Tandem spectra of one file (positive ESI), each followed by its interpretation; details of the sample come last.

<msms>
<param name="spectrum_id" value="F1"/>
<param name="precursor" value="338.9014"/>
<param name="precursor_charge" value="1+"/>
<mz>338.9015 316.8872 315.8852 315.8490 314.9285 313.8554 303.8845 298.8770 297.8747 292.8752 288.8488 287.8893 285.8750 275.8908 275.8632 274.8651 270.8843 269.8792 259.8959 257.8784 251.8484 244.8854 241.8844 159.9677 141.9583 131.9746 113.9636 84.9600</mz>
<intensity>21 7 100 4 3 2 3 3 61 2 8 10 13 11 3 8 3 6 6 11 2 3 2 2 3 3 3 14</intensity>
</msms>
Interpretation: Reads as inorganic or metal-containing ion. (p = 0.80). Observed at 12.5 min.

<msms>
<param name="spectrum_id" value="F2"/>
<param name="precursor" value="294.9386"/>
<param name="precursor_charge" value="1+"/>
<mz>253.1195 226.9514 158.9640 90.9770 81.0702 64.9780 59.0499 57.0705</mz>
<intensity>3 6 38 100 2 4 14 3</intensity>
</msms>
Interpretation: Reads as inorganic or metal-containing ion. (p = 0.80). Observed at 11.9 min.

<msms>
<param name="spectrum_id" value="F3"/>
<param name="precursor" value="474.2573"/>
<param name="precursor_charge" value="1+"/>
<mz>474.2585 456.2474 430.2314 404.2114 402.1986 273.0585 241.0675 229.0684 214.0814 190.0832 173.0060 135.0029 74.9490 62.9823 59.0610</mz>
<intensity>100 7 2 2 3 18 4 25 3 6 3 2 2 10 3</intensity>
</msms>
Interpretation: Losses from the precursor: H2O to 456.2474. Small ions: 59.0610 C2H7N2+. Observed at 11.1 min.

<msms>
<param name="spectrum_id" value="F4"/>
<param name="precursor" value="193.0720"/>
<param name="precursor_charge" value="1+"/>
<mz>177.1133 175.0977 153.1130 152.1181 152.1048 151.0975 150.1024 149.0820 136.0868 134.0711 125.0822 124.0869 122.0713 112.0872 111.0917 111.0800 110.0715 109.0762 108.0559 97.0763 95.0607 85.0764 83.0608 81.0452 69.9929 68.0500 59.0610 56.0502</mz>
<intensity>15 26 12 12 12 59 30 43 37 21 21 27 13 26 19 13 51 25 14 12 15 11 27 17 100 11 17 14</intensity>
<assignment>"" "" "" "" "" "" "" "C7H9N4+ (loss of CO2)" "" "C7H8N3+ (loss of CHNO2)" "" "" "C6H8N3+ (loss of C2HNO2)" "" "" "" "C5H8N3+ (loss of C3HNO2)" "C6H9N2+ (loss of C2N2O2)" "C5H6N3+ (loss of C3H3NO2)" "C5H9N2+ (loss of C3N2O2)" "C5H7N2+ (loss of C3H2N2O2)" "" "C4H7N2+" "C4H5N2+" "C2NO2+" "C4H6N+" "" "C3H6N+"</assignment>
</msms>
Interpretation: Best ion formula, uncertain: C8H9N4O2+. The call may need more than this one scan. (p = 0.81). Observed at 11.0 min.

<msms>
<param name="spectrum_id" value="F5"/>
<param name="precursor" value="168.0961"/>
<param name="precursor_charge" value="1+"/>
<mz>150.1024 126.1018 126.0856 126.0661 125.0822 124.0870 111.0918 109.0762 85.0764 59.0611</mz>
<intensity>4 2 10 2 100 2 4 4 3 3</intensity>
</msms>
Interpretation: Likely formula C7H10N4O ([M+H]+, ion C7H11N4O+). Likely class: Organonitrogen compounds. The selected precursor is its M+1 isotope peak. (p = 0.89). Observed at 10.5 min.

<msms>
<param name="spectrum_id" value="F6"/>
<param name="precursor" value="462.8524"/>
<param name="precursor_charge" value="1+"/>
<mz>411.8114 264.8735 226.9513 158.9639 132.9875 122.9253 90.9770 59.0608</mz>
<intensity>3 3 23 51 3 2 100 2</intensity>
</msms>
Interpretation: Likely salt cluster ion: C4H8O10Cl2Na6K+. (p = 0.87). Observed at 12.0 min.

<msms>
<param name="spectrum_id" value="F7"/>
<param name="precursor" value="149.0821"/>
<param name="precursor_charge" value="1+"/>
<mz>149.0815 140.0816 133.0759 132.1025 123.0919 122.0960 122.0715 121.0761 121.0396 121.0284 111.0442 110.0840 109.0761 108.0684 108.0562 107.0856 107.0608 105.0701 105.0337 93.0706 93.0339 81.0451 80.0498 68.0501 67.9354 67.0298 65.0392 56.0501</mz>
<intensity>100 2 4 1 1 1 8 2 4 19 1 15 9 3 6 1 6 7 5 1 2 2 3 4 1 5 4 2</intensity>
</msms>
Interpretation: Likely formula C7H8N4 ([M+H]+, ion C7H9N4+). Observed at 9.0 min.

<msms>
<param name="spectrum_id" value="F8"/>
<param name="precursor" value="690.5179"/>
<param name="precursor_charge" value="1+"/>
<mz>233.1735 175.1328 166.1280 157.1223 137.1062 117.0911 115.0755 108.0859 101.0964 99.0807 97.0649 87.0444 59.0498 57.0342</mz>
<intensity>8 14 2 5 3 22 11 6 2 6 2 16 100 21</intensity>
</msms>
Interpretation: Small ions: 117.0911 C6H13O2+, 115.0755 C6H11O2+, 99.0807 C6H11O+, 87.0444 C4H7O2+, 59.0498 C3H7O+, 57.0342 C3H5O+. Observed at 10.1 min.

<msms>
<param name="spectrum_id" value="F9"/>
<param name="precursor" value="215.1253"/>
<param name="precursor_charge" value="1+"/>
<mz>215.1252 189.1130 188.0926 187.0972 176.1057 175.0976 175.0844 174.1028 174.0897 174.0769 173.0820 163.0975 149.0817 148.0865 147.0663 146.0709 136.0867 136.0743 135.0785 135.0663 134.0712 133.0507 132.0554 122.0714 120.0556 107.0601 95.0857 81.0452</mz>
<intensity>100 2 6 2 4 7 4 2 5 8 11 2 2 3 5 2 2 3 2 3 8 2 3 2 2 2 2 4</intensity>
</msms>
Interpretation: Small ions: 136.0867 C7H10N3+, 134.0712 C7H8N3+, 122.0714 C6H8N3+, 120.0556 C6H6N3+, 107.0601 C6H7N2+, 81.0452 C4H5N2+. Observed at 11.1 min.

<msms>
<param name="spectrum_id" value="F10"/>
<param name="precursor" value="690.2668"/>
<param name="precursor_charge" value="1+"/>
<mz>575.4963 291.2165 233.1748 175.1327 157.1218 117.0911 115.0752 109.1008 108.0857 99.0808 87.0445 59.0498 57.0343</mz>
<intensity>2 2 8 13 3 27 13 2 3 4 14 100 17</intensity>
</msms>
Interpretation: Small ions: 117.0911 C6H13O2+, 115.0752 C6H11O2+, 87.0445 C4H7O2+, 59.0498 C3H7O+. Observed at 9.9 min.

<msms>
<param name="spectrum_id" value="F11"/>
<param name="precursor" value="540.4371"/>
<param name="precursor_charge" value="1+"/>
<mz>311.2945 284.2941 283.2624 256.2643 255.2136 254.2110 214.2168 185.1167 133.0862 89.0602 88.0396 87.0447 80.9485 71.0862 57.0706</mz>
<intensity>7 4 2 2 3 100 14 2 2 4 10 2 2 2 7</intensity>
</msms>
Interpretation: Formula candidates: C30H58N3O5+ (score 0.40, explains 86%). Small ions: 88.0396 C3H6NO2+, 57.0706 C4H9+. Observed at 8.6 min.

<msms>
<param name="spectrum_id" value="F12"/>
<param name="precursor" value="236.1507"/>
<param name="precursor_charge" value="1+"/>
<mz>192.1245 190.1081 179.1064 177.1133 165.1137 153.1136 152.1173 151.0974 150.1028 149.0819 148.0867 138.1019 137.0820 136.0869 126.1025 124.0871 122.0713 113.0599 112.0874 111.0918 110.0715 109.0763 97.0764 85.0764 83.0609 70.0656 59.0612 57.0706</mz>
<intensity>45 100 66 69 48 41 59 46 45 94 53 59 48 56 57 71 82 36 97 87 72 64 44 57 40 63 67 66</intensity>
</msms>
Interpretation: Losses from the precursor: C2H6O to 190.1081. Small ions: 165.1137 C8H13N4+, 153.1136 C7H13N4+, 150.1028 C8H12N3+, 148.0867 C8H10N3+, 136.0869 C7H10N3+, 126.1025 C6H12N3+, 124.0871 C6H10N3+, 122.0713 C6H8N3+, 112.0874 C5H10N3+, 111.0918 C6H11N2+, 110.0715 C5H8N3+, 109.0763 C6H9N2+, 97.0764 C5H9N2+, 85.0764 C4H9N2+, 83.0609 C4H7N2+, 70.0656 C4H8N+, 57.0706 C4H9+. Possible markers: 110.0715 (histidine immonium), 70.0656 (proline immonium). Observed at 10.1 min.

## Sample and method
Instrument: Q Exactive
Sample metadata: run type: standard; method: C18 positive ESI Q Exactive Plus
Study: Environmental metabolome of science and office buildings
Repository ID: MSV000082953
